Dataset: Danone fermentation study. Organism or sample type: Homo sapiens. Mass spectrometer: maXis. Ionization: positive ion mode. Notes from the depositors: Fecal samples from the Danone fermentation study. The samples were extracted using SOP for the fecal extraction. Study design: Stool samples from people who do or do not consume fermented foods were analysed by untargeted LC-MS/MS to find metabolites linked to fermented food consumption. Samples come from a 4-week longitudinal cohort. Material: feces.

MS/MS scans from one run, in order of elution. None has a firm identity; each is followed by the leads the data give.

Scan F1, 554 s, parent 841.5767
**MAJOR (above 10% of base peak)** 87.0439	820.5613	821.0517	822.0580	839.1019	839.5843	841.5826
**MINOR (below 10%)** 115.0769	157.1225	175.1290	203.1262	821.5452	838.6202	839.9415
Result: Fragments with one fitting formula: 157.1225 C9H17O2+, 87.0439 C4H7O2+. No confident formula. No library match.

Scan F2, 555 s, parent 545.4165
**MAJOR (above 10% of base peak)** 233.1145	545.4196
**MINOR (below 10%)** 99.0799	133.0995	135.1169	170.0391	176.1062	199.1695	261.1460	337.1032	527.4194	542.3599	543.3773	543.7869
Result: Best ion formula, uncertain: C34H57O5+. A better scan would help confirm this.

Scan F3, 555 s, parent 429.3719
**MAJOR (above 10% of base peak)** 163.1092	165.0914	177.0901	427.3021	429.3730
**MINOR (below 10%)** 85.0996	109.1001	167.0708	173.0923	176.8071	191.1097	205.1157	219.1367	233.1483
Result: Best ion formula, uncertain: C29H49O2+.

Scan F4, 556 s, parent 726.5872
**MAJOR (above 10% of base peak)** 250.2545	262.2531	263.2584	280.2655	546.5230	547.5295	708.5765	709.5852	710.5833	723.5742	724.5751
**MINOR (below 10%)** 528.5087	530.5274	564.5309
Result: A weak lead: HexCer 36:2;O2, C42H79NO8, [M+H]+.
Peaks: 709.5852: C42H79NO7+• | 708.5765: C42H78NO7+ | 564.5309: C36H70NO3+ | 546.5230: C36H68NO2+ | 530.5274: C36H68NO+ | 262.2531: C18H32N+

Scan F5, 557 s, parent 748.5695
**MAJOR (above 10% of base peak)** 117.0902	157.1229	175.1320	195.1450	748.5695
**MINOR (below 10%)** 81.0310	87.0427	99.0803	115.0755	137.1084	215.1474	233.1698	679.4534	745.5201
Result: The ion is C42H79NNaO8+. This ion alone may not settle the call.

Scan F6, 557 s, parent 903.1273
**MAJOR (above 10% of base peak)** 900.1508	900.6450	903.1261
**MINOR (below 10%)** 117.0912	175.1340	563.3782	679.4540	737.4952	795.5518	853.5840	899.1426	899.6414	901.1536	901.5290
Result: Fragments with one fitting formula: 117.0912 C6H13O2+. No confident formula. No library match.

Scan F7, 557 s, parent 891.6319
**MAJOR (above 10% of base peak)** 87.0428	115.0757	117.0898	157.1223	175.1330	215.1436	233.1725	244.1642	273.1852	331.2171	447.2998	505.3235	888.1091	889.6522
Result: Fragments with one fitting formula: 157.1223 C9H17O2+, 115.0757 C6H11O2+, 87.0428 C4H7O2+. No confident formula. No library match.

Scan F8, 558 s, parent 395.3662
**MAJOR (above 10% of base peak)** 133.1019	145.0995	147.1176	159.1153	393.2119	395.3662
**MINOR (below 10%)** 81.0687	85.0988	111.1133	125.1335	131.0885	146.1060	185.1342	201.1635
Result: Best ion formula, uncertain: C29H47+.

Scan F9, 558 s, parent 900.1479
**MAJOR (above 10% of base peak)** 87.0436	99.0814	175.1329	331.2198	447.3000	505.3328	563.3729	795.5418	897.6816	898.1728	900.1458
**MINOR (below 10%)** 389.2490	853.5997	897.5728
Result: Fragments with one fitting formula: 87.0436 C4H7O2+. No confident formula. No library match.

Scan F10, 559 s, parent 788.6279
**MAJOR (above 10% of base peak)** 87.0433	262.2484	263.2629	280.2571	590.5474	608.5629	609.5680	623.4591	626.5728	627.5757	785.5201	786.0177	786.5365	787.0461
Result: Best ion formula, uncertain: C44H86NO10+. A better scan would help confirm this.

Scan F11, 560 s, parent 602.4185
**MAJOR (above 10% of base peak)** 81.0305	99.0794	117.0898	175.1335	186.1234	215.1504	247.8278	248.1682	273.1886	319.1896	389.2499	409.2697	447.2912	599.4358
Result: Best ion formula, uncertain: C32H61NO7P+.

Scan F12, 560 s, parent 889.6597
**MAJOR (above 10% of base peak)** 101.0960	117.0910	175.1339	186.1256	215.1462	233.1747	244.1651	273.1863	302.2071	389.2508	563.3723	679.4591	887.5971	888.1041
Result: Fragments with one fitting formula: 117.0910 C6H13O2+, 101.0960 C6H13O+. No confident formula. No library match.

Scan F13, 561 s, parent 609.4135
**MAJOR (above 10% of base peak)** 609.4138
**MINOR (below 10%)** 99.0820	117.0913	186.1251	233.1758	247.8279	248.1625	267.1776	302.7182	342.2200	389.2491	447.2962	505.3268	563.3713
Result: Neutral losses: C2H6O to 563.3713. Fragments with one fitting formula: 117.0913 C6H13O2+. No confident formula. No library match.

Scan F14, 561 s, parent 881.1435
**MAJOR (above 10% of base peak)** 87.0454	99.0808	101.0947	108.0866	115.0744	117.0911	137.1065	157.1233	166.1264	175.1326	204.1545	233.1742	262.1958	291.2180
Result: Fragments with one fitting formula: 137.1065 C8H13N2+, 117.0911 C6H13O2+, 99.0808 C6H11O+. No confident formula. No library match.

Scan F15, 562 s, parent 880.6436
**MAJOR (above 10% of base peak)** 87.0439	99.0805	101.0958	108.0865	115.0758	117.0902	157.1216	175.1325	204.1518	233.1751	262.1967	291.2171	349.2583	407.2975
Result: Fragments with one fitting formula: 115.0758 C6H11O2+, 101.0958 C6H13O+, 99.0805 C6H11O+, 87.0439 C4H7O2+. No confident formula. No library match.

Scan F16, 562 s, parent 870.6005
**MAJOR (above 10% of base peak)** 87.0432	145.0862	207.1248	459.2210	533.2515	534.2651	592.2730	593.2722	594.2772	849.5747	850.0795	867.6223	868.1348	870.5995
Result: Fragments with one fitting formula: 145.0862 C7H13O3+, 87.0432 C4H7O2+. No confident formula. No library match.

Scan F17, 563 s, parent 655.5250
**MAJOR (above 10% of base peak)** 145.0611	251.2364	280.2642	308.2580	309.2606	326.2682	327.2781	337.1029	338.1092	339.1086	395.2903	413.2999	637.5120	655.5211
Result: C37H71N2O7+; most likely C37H70N2O7 as [M+H]+. No structure assigned.
Chance of each structure for C37H70N2O7 [M+H]+: 30% CC(C)CCCCCCCCCCCC(=O)OC(CCCCCCCCCCCC(C)C)CC(=O)NCC(=O)NC(CO)C(=O)O | 5% NAGlySer 15:0/17:0, CCCCCCCCCCCCCCC(=O)OC(CCCCCCCC)CCCCCCCC(=O)NCC(=O)NC(CO)C(=O)O | 65% not listed
Peaks: 655.5211: C37H71N2O7+ (precursor) | 637.5120: C37H69N2O6+ | 413.2999: C22H41N2O5+ | 395.2903: C22H39N2O4+ | 327.2781: C22H35N2+ | 326.2682: C19H36NO3+ | 308.2580: C19H34NO2+ | 251.2364: C17H31O+ | 145.0611: C5H9N2O3+

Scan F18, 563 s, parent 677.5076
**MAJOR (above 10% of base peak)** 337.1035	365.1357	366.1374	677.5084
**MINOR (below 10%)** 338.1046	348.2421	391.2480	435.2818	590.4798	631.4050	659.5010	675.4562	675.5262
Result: Best ion formula, uncertain: C37H70N2NaO7+.

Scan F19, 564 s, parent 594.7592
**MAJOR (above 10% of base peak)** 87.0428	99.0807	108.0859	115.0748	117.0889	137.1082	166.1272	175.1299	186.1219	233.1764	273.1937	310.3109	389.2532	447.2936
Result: Fragments with one fitting formula: 99.0807 C6H11O+, 87.0428 C4H7O2+. No confident formula. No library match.

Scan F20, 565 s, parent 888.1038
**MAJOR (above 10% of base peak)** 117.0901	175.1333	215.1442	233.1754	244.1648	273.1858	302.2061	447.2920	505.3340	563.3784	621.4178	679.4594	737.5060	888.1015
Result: No confident formula. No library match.

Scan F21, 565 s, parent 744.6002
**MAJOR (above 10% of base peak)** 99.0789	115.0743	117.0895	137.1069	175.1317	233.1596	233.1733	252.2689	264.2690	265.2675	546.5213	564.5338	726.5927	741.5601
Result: A weak lead: HexCer 36:1;O3, C42H81NO9, [M+H]+.
Peaks: 564.5338: C36H70NO3+ | 546.5213: C36H68NO2+ | 264.2690: C18H34N+ | 252.2689: C17H34N+ | 233.1733: C12H25O4+ | 175.1317: C9H19O3+ | 115.0743: C6H11O2+

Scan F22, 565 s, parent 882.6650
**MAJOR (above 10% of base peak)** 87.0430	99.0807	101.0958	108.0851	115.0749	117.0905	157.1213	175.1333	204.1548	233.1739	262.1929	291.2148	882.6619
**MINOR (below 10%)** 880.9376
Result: Fragments with one fitting formula: 101.0958 C6H13O+, 99.0807 C6H11O+, 87.0430 C4H7O2+. No confident formula. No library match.

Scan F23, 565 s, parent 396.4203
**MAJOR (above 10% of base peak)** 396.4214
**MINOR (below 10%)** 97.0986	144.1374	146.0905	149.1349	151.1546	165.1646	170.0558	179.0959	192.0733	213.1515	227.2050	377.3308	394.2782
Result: No confident formula. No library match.

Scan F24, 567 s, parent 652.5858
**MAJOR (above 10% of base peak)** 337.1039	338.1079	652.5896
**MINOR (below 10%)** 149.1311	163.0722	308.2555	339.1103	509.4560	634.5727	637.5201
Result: Best ion formula, uncertain: C40H78NO5+.

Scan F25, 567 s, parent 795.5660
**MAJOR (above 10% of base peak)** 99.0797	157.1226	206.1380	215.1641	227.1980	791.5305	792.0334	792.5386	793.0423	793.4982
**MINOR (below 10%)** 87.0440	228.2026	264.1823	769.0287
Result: Fragments with one fitting formula: 157.1226 C9H17O2+, 87.0440 C4H7O2+. No confident formula. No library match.

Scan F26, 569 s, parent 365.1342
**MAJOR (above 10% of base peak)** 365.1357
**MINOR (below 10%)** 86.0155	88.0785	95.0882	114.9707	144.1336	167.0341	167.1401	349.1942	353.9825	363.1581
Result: Best ion formula, uncertain: C20H22NaO5+. A better scan would help confirm this.

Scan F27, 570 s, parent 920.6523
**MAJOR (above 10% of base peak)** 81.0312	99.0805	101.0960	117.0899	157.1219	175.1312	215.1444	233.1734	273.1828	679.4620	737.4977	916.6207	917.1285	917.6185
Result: Fragments with one fitting formula: 157.1219 C9H17O2+, 101.0960 C6H13O+, 99.0805 C6H11O+. No confident formula. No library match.

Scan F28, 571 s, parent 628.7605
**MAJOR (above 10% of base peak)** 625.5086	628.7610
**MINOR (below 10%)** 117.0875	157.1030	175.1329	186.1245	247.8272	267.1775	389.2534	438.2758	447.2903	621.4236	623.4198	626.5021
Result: Likely inorganic or metal-containing ion. A better scan would help confirm this.

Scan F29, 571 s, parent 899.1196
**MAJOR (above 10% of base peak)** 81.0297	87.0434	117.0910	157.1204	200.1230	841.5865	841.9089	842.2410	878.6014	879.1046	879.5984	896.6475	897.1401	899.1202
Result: Fragments with one fitting formula: 117.0910 C6H13O2+, 87.0434 C4H7O2+. No confident formula. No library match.
